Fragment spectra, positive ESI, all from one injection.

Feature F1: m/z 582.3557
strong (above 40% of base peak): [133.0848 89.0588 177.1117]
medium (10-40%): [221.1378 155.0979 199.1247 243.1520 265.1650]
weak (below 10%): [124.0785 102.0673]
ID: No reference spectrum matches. Formula: undetermined. Small ions: 89.0588 C4H9O2+. Retention time: 3.6 min.

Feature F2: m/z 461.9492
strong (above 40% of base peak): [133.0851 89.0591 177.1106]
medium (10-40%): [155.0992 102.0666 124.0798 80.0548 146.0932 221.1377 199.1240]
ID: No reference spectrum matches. Formula: undetermined. Small ions: 89.0591 C4H9O2+. Retention time: 3.7 min.

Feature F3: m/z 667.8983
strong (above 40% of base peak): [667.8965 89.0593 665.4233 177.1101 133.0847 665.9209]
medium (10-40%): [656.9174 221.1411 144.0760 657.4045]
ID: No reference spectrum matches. Formula: undetermined. Small ions: 144.0760 C5H10N3O2+, 89.0593 C4H9O2+. Retention time: 3.7 min.

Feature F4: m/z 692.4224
strong (above 40% of base peak): [133.0856 [C6H13O3+] 89.0587 [C4H9O2+] 177.1124 221.1387 [C10H21O5+]]
medium (10-40%): [689.9230 243.1522 155.0990 87.0429 [C4H7O2+] 199.1235 134.0855]
ID: Tentative composition C34H62NO13+. This scan alone may not settle the call. (p = 0.80). Retention time: 3.7 min.

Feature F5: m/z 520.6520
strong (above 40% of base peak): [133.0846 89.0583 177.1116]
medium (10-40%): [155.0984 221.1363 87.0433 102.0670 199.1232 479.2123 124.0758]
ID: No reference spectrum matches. Formula: undetermined. Small ions: 124.0758 C7H10NO+, 87.0433 C4H7O2+. Retention time: 3.8 min.

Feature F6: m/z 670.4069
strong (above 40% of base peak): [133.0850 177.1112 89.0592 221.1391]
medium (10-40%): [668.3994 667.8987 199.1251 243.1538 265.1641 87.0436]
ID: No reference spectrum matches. Formula: undetermined. Small ions: 89.0592 C4H9O2+, 87.0436 C4H7O2+. Retention time: 3.7 min.

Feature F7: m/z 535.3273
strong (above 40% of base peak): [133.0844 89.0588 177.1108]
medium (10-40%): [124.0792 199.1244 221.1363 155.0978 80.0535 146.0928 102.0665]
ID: Tentative composition C30H47O8+. This scan alone may not settle the call. Much of the strong signal is not assigned to this ion. Retention time: 3.8 min.

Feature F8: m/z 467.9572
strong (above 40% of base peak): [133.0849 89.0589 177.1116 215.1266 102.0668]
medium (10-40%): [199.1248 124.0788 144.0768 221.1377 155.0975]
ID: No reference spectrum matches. Formula: undetermined. Small ions: 89.0589 C4H9O2+. Retention time: 3.7 min.

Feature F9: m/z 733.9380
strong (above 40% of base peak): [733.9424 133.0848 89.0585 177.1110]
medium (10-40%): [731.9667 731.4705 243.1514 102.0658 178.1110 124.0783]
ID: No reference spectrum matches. Formula: undetermined. Small ions: 89.0585 C4H9O2+. Retention time: 3.8 min.

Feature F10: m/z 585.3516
strong (above 40% of base peak): [133.0857 [C6H13O3+] 89.0585 177.1107 215.1265 [C11H19O4+]]
medium (10-40%): [221.1418 265.1635 [C12H25O6+] 567.3363 [C27H51O12+ (loss of H2O)] 134.0887 155.0980 210.1165]
ID: Tentative composition C27H53O13+. This scan alone may not settle the call. (p = 0.72). Retention time: 3.9 min.
Possible structures for C27H52O13 [M+H]+ (probability): 0.24 C#CCOCCOCCOCCOCCOCCOCCOCCOCCOCCOCCOCCOCCO | 0.76 not listed

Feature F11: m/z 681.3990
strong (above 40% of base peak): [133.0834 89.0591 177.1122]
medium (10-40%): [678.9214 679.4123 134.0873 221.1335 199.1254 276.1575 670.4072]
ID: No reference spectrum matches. Formula: undetermined. Small ions: 89.0591 C4H9O2+. Retention time: 3.7 min.

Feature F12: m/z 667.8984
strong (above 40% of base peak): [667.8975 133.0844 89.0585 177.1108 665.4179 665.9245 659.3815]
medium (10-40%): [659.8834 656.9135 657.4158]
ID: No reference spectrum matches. Formula: undetermined. Small ions: 89.0585 C4H9O2+. Retention time: 3.7 min.

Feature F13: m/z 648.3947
strong (above 40% of base peak): [133.0848 [C6H13O3+] 89.0592 [C4H9O2+] 177.1109 221.1380 [C10H21O5+] 645.8863]
medium (10-40%): [199.1244 646.3900 265.1641 [C12H25O6+] 155.0987 243.1504]
ID: Tentative composition C32H58NO12+. This scan alone may not settle the call. (p = 0.80). Retention time: 3.7 min.

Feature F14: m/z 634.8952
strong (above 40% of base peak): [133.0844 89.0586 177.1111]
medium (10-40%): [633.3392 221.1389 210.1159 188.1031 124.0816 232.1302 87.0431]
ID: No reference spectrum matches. Formula: undetermined. Small ions: 89.0586 C4H9O2+, 87.0431 C4H7O2+. Retention time: 3.6 min.

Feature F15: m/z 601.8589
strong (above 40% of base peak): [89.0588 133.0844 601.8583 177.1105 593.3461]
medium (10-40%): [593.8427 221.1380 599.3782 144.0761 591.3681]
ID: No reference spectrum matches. Formula: undetermined. Small ions: 144.0761 C5H10N3O2+, 89.0588 C4H9O2+. Retention time: 3.6 min.

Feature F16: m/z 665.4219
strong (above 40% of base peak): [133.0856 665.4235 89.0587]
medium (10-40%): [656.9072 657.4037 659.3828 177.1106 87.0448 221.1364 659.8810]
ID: Tentative composition C32H66KO11+. This scan alone may not settle the call. Retention time: 3.7 min.

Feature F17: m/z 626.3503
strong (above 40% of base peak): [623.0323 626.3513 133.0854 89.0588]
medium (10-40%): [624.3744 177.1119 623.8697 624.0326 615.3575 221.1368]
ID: Tentative composition C30H53NNaO11+. Another ion of the same compound would help confirm this. Retention time: 3.6 min.

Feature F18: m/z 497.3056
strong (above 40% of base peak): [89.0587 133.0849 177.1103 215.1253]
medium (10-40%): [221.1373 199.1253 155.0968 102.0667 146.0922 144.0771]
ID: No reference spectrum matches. Formula: undetermined. Small ions: 89.0587 C4H9O2+. Retention time: 3.8 min.

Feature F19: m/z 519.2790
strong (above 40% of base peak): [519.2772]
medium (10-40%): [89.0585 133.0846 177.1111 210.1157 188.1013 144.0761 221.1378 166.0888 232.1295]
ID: Tentative composition C25H43O11+. This scan alone may not settle the call. Retention time: 3.8 min.

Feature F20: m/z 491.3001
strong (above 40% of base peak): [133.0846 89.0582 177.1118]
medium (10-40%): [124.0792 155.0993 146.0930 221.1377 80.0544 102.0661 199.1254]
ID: Tentative composition C28H43O7+. Another ion of the same compound would help confirm this. Retention time: 3.8 min.

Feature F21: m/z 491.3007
strong (above 40% of base peak): [133.0848 89.0591 177.1113]
medium (10-40%): [124.0803 155.0985 102.0666 146.0932 80.0542 221.1373 87.0434 [C4H7O2+]]
ID: Tentative composition C28H43O7+. Another ion of the same compound would help confirm this. (p = 0.66). Retention time: 3.8 min.

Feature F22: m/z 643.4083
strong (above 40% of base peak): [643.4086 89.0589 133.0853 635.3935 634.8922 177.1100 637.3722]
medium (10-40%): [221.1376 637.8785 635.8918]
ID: Tentative composition C34H59O11+. This scan alone may not settle the call. Retention time: 3.6 min.

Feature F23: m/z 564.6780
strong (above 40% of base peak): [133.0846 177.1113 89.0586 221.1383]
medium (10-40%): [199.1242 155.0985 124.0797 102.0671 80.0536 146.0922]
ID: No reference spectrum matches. Formula: undetermined. Small ions: 89.0586 C4H9O2+. Retention time: 3.9 min.

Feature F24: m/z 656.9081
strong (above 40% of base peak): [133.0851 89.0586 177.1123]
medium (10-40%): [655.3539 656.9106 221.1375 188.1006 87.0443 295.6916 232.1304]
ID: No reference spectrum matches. Formula: undetermined. Small ions: 89.0586 C4H9O2+, 87.0443 C4H7O2+. Retention time: 3.7 min.

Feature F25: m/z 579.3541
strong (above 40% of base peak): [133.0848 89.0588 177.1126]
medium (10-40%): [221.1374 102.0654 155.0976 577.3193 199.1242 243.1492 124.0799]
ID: Tentative composition C32H51O9+. This scan alone may not settle the call. (p = 0.87). Retention time: 3.9 min.

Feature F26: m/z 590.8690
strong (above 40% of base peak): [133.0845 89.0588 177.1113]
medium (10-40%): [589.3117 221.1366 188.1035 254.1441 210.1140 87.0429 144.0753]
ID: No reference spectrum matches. Formula: undetermined. Small ions: 89.0588 C4H9O2+, 87.0429 C4H7O2+. Retention time: 3.6 min.

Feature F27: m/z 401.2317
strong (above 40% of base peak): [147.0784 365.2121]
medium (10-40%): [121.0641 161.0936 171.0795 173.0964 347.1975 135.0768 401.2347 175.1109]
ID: C24H33O5+; most likely C24H32O5 as [M+H]+. No structure assigned. Retention time: 3.8 min.

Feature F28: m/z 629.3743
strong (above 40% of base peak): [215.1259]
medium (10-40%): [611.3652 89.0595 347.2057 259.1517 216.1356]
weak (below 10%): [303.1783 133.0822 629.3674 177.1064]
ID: Tentative composition C29H57O14+. This scan alone may not settle the call. Retention time: 3.9 min.

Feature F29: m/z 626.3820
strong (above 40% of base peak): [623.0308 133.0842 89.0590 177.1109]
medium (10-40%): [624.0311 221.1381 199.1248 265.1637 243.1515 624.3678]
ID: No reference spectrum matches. Formula: undetermined. Small ions: 89.0590 C4H9O2+. Retention time: 3.6 min.

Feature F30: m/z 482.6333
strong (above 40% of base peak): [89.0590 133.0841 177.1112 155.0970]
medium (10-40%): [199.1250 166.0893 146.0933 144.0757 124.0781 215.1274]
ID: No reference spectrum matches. Formula: undetermined. Small ions: 144.0757 C5H10N3O2+, 89.0590 C4H9O2+. Retention time: 3.8 min.

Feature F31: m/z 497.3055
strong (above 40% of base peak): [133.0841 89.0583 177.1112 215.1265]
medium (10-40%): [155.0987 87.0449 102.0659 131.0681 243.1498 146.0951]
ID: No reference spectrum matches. Formula: undetermined. Small ions: 87.0449 C4H7O2+. Retention time: 3.8 min.

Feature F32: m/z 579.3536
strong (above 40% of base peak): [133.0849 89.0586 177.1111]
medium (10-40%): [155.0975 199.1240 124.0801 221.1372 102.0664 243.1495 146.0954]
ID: Tentative composition C32H51O9+. This scan alone may not settle the call. (p = 0.87). Retention time: 3.9 min.

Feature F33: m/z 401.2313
strong (above 40% of base peak): [365.2115 [C24H29O3+ (loss of 2 H2O)] 147.0792 [C10H11O+] 121.0632 173.0924]
medium (10-40%): [383.2224 [C24H31O4+ (loss of H2O)] 223.1105 [C16H15O+] 135.0802 [C9H11O+] 171.0786 161.0944 199.1074]
ID: C24H33O5+; most likely C24H32O5 as [M+H]+. No structure assigned. (p = 0.71). Retention time: 3.9 min.

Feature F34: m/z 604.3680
strong (above 40% of base peak): [133.0848 [C6H13O3+] 89.0590 [C4H9O2+] 177.1108]
medium (10-40%): [199.1241 221.1378 [C10H21O5+] 243.1507 155.0989 265.1632 [C12H25O6+] 124.0802 87.0438 [C4H7O2+]]
ID: The ion is C30H54NO11+. This scan alone may not settle the call. (p = 0.94). Retention time: 3.6 min.

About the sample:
Species: Homo sapiens
Mass spectrometer: maXis impact HD
Study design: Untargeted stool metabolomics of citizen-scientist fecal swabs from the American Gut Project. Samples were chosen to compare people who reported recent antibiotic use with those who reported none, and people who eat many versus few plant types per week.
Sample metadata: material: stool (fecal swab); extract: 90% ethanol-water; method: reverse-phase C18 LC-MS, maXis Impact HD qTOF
Title: American Gut Phase 1 - Metabolomics
